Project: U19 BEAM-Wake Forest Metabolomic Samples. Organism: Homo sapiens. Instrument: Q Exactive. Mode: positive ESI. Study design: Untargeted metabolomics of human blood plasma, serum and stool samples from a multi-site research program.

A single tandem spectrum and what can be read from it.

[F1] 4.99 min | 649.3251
mz[89.0598]=7 mz[91.8885]=4 mz[335.2186]=19 mz[336.1572]=100[C19H23NNaO3+] mz[336.2227]=11 mz[337.1604]=50 mz[337.2347]=8 mz[338.1629]=5 mz[339.2506]=83[C18H36NaO4+] mz[340.2541]=8
What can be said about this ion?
[2M+Na]+ of C19H23NO3; a weak lead is O=C(C=CCCC=Cc1ccc2c(c1)OCO2)N1CCCCC1 or something close to it. This ion alone may not settle the call. (p = 0.51)
